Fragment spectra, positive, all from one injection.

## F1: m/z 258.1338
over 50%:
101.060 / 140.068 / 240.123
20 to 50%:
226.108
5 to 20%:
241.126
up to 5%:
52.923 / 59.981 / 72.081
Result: Ion formula probably C12H20NO5+. Elutes at 2.4 min.
Chance of each structure for C12H19NO5 [M+H]+: COC(=O)CCCN(C)C(=O)C(C)=C(C)C(=O)O 0.06; COC(=O)C1CCCN1C(=O)C(C)C(C)C(=O)O 0.04; COC(=O)CCCNC(=O)C1C(C(=O)O)C1(C)C 0.03; something else 0.87
Peaks: m/z 72.081 C4H10N+ loss of C8H10O5; m/z 101.060 C5H9O2+ loss of C7H11NO3; m/z 226.108 C11H16NO4+ loss of CH4O; m/z 240.123 C12H18NO4+ loss of H2O

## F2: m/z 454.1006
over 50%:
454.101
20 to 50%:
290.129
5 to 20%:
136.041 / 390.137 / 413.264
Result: Likely Cc1ccc(-n2[nH]c(C)c(C=Nc3ccc(S(=O)(=O)Nc4nccs4)cc3)c2=O)cc1 (C21H19N5O3S2, [M+H]+). Elutes at 2.8 min.
Chance of each structure for C21H19N5O3S2 [M+H]+: Cc1ccc(-n2[nH]c(C)c(C=Nc3ccc(S(=O)(=O)Nc4nccs4)cc3)c2=O)cc1 0.71; something else 0.29
Peaks: m/z 290.129 C18H16N3O+ (piece *c1ccc(N=Cc2c(C)[nH]n(-c3ccc(C)cc3)c2=O)cc1); m/z 454.101 C21H20N5O3S2+ precursor

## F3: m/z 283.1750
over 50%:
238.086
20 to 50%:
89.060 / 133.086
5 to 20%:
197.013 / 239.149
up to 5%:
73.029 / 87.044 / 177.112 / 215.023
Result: The ion is C12H27O7+. Much of the strong signal is not assigned to this ion. Elutes at 2.7 min.

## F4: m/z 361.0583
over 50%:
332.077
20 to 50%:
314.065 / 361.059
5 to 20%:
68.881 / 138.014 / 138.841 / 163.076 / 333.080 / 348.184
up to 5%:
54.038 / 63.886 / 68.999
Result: The ion is C13H14N4NaO5S+. Another ion of the same compound would help confirm this. Much of the strong signal is not assigned to this ion. Elutes at 3.1 min.

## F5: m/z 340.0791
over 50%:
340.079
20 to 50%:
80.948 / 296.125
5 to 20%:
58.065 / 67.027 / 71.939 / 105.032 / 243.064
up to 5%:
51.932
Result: Ion formula probably C16H15NNaO6+. Another ion of the same compound would help confirm this. Elutes at 3.3 min.

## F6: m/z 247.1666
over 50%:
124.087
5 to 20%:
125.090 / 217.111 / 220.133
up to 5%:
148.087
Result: Ion formula probably C12H19N6+. Another ion of the same compound would help confirm this. Elutes at 2.9 min.
Peaks: m/z 124.087 C6H10N3+ loss of C6H9N3

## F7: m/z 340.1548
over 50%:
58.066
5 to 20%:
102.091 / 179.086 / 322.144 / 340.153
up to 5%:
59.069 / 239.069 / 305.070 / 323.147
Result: The ion is C20H22NO4+. A better scan would help confirm this. Elutes at 2.8 min.
Peaks: m/z 58.066 C3H8N+; m/z 102.091 C5H12NO+; m/z 179.086 C14H11+ loss of C6H11NO4; m/z 239.069 C15H11O3+ loss of C5H11NO; m/z 322.144 C20H20NO3+ loss of H2O; m/z 340.153 C20H22NO4+ precursor

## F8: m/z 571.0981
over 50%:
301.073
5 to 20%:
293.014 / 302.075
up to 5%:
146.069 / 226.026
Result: Candidate ion formulas, none certain: C29H19N2O11+ (score 0.20, explains 100%). Elutes at 2.2 min.

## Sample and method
Sample origin: Mus musculus
Instrument: Q Exactive
Sample: strain: C57BL/6N; run type: standard; material: feces; method: C18 UHPLC, Q Exactive, positive mode
Project: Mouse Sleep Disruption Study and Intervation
